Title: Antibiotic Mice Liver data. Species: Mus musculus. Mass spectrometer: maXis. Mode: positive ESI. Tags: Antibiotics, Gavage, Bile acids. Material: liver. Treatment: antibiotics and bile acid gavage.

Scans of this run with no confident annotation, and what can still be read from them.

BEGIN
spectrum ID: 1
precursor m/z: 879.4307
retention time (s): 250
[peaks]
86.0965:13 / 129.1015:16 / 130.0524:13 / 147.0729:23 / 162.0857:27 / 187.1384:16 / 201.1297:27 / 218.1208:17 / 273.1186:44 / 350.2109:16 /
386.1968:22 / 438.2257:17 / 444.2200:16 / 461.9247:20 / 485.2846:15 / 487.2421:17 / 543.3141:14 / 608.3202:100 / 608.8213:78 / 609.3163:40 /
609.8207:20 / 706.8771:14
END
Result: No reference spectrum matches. Formula: undetermined. Low-mass fragments fit 86.0965 C5H12N+.

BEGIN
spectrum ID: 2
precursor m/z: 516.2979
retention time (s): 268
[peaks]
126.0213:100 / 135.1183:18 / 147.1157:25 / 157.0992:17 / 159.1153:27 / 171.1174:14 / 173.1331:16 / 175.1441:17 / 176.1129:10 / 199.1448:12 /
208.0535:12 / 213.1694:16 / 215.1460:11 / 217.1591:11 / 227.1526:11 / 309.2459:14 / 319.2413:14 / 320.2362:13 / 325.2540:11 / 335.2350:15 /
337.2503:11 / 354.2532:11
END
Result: [M+H]+ of C26H45NO7S; probably taurohyocholic acid, CC(CCC(=O)NCCS(=O)(=O)O)C1CCC2C3C(O)C(O)C4CC(O)CCC4(C)C3CCC12C or a near isomer. Class: Steroids and steroid derivatives.
Ranked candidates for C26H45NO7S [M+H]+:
  taurohyocholic acid, CC(CCC(=O)NCCS(=O)(=O)O)C1CCC2C3C(O)C(O)C4CC(O)CCC4(C)C3CCC12C, p=26%
  CC(CCC(=O)NCCS(=O)(=O)O)C1CCC2C3(O)CCC4CC(O)CCC4(C)C3CC(O)C12C, p=11%
  not listed, p=63%
Annotated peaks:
  m/z 354.2532 C24H34O2+•
  m/z 337.2503 C24H33O+
  m/z 335.2350 C24H31O+
  m/z 325.2540 C20H37OS+
  m/z 320.2362 C23H30N+
  m/z 319.2413 C24H31+
  m/z 217.1591 C15H21O+
  m/z 215.1460 C12H23OS+
  m/z 208.0535 C11H12O2S+•
  m/z 173.1331 C13H17+
  m/z 171.1174 C13H15+
  m/z 147.1157 C11H15+
  m/z 126.0213 C2H8NO3S+

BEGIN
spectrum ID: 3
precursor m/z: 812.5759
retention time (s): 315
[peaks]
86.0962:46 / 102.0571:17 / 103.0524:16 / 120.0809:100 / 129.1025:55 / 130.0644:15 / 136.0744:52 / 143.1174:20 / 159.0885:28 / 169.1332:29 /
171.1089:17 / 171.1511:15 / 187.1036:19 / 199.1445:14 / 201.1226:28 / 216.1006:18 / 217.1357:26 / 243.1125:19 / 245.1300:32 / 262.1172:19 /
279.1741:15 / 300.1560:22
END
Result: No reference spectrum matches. Formula: undetermined. Low-mass fragments fit 130.0644 C9H8N+, 129.1025 C6H13N2O+, 120.0809 C8H10N+, 86.0962 C5H12N+. Commonly read as 130.0644 (indole methylene), 120.0809 (phenylalanine immonium), 86.0962 (leucine or isoleucine immonium), though other structures fit.

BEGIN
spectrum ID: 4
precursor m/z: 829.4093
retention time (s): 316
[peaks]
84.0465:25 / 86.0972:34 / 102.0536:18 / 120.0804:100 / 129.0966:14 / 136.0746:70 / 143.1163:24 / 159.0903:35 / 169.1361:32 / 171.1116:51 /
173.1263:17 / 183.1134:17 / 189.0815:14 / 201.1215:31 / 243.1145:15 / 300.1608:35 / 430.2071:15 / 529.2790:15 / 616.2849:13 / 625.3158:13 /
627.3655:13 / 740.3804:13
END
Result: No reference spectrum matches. Formula: undetermined. Low-mass fragments fit 120.0804 C8H10N+, 86.0972 C5H12N+. Commonly read as 120.0804 (phenylalanine immonium), 86.0972 (leucine or isoleucine immonium), though other structures fit.

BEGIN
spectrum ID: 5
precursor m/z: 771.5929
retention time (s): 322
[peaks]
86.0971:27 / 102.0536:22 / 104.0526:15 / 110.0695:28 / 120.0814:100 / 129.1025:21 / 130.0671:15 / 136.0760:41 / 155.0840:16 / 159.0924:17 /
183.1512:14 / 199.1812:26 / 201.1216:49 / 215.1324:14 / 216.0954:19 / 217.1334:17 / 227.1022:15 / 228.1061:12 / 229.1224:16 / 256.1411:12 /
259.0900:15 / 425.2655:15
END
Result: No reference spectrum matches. Formula: undetermined. Low-mass fragments fit 136.0760 C8H10NO+, 129.1025 C6H13N2O+, 120.0814 C8H10N+, 86.0971 C5H12N+. Commonly read as 136.0760 (tyrosine immonium), 120.0814 (phenylalanine immonium), 86.0971 (leucine or isoleucine immonium), though other structures fit.

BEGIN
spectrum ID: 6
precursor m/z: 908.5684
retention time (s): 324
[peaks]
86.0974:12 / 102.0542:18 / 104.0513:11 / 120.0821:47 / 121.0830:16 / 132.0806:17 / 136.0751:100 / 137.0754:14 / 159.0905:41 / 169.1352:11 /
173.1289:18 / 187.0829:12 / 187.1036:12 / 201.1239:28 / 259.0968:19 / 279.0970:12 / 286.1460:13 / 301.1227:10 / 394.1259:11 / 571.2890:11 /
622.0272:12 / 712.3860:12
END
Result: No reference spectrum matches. Formula: undetermined. Low-mass fragments fit 159.0905 C10H11N2+, 132.0806 C9H10N+, 102.0542 C4H8NO2+. Commonly read as 159.0905 (tryptophan immonium), though other structures fit.

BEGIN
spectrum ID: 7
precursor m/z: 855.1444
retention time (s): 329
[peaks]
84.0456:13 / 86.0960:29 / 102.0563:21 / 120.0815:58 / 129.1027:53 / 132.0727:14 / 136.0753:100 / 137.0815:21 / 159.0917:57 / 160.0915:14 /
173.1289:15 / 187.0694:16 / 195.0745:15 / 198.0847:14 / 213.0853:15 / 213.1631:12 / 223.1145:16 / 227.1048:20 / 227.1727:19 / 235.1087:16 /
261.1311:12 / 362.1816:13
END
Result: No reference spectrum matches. Formula: undetermined. Low-mass fragments fit 129.1027 C6H13N2O+, 120.0815 C8H10N+, 86.0960 C5H12N+. Commonly read as 120.0815 (phenylalanine immonium), 86.0960 (leucine or isoleucine immonium), though other structures fit.

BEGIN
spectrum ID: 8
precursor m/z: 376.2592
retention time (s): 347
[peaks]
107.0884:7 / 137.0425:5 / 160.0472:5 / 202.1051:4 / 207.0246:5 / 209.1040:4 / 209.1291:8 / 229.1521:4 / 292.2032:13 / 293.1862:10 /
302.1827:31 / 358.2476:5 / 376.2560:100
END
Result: Ion formula probably C21H34N3O3+. This spectrum alone may not be enough to confirm it.

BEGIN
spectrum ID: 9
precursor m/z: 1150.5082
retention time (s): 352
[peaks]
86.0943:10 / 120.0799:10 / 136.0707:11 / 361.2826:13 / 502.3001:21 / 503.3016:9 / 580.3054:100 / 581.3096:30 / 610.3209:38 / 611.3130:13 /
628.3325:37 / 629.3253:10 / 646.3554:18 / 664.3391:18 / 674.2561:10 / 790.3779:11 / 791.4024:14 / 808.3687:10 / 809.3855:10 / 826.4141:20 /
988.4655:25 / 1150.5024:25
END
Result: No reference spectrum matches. Formula: undetermined. Low-mass fragments fit 120.0799 C8H10N+.

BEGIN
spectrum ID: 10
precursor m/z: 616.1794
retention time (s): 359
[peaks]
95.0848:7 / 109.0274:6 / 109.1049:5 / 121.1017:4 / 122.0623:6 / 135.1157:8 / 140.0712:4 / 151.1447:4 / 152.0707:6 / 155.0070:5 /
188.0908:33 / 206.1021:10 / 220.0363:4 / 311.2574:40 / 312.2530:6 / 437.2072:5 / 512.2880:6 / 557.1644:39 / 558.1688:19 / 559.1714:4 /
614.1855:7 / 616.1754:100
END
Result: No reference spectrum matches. Formula: undetermined. Low-mass fragments fit 152.0707 C8H10NO2+, 140.0712 C7H10NO2+, 121.1017 C9H13+, 95.0848 C7H11+.

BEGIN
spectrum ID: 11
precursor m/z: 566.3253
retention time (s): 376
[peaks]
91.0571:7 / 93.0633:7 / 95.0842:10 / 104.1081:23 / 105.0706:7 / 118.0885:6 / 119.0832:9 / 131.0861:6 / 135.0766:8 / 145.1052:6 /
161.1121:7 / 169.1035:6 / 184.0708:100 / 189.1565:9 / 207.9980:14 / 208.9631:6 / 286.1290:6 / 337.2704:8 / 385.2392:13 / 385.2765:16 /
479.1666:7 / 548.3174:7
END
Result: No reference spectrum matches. Tentative formulas, best first: C29H48N3O6S+ 0.14. Low-mass fragments fit 131.0861 C10H11+, 105.0706 C8H9+.

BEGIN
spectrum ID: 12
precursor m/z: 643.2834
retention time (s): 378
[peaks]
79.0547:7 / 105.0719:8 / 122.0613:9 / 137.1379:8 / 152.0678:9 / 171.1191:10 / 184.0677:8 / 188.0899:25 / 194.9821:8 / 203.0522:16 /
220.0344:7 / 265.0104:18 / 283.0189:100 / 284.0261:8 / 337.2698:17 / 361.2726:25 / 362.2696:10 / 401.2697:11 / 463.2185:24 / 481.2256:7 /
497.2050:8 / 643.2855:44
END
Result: Probably LPI 20:4, C29H49O12P, as [M+Na]+.
Annotated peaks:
  m/z 643.2855 C29H49NaO12P+ (precursor)
  m/z 401.2697 C25H37O4+
  m/z 337.2698 C19H38NaO3+
  m/z 203.0522 C6H12NaO6+
  m/z 194.9821 C6H5NaO4P+
  m/z 79.0547 C6H7+

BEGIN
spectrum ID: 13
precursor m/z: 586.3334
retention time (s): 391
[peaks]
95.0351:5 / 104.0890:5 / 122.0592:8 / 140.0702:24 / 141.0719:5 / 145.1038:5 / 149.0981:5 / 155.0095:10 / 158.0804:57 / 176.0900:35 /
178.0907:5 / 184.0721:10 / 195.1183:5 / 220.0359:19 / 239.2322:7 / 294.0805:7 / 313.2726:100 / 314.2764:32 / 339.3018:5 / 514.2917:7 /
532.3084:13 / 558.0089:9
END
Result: C26H53NO11P+; most likely C26H52NO11P as [M+H]+. No structure assigned.
Annotated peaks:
  m/z 514.2917 C26H45NO7P+
  m/z 339.3018 C25H39+
  m/z 313.2726 C19H37O3+
  m/z 220.0359 C7H11NO5P+
  m/z 184.0721 C5H15NO4P+
  m/z 158.0804 C7H12NO3+
  m/z 155.0095 C3H8O5P+
  m/z 140.0702 C7H10NO2+
  m/z 122.0592 C7H8NO+

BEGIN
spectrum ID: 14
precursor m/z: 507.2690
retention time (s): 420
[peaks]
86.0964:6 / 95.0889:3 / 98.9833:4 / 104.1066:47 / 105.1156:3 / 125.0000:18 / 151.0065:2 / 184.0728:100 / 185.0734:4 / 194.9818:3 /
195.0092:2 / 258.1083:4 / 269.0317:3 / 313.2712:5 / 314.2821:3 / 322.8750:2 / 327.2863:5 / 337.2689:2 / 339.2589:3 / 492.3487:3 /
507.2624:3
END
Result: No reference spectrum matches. Formula: undetermined. Low-mass fragments fit 104.1066 C5H14NO+, 86.0964 C5H12N+. Commonly read as 104.1066 (choline), though other structures fit.

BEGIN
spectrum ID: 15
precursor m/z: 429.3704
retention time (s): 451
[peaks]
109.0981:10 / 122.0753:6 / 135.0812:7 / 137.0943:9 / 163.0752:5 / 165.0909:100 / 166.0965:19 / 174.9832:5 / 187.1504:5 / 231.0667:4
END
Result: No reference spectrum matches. Tentative formulas, best first: C29H49O2+ 0.37. Low-mass fragments fit 135.0812 C9H11O+.

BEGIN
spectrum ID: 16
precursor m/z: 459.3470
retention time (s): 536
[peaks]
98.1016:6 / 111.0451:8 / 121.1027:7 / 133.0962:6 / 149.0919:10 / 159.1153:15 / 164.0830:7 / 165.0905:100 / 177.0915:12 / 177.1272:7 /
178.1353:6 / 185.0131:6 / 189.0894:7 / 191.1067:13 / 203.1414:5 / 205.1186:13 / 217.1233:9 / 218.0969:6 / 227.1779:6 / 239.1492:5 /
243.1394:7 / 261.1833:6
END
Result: Ion formula probably C29H47O4+. Class: Prenol lipids.
Annotated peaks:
  m/z 261.1833 C17H25O2+
  m/z 227.1779 C17H23+
  m/z 203.1414 C14H19O+
  m/z 191.1067 C12H15O2+
  m/z 189.0894 C12H13O2+
  m/z 177.1272 C12H17O+
  m/z 177.0915 C11H13O2+
  m/z 165.0905 C10H13O2+

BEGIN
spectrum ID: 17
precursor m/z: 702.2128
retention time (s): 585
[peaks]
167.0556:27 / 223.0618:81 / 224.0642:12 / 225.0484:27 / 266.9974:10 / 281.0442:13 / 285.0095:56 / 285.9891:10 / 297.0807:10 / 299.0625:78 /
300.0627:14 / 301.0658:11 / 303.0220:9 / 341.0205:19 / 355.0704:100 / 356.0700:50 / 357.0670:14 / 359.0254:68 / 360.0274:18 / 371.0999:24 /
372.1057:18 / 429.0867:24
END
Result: Likely siloxane background ion.

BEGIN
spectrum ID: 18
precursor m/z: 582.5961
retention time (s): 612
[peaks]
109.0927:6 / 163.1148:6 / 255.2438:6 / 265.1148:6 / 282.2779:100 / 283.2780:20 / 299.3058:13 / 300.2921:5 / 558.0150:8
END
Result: Ion formula probably C36H76N3O2+. This scan alone may not settle the call.
Ranked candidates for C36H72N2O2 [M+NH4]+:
  N-[2-(hexadecanoylamino)ethyl]octadecanamide, CCCCCCCCCCCCCCCCCC(=O)NCCNC(=O)CCCCCCCCCCCCCCC, p=38%
  not listed, p=62%
Annotated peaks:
  m/z 299.3058 C18H39N2O+
  m/z 282.2779 C18H36NO+
  m/z 255.2438 C15H31N2O+

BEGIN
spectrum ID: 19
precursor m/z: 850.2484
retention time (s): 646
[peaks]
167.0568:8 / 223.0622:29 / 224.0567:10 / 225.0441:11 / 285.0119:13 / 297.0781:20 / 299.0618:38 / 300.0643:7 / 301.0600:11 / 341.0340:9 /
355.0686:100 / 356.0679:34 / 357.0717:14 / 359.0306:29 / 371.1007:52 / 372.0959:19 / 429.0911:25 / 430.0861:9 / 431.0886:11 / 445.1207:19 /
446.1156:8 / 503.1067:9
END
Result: Likely siloxane background ion.

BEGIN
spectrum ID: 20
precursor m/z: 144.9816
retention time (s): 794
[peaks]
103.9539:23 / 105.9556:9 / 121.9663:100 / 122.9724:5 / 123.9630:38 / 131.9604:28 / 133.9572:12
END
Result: Likely inorganic or metal-containing ion.
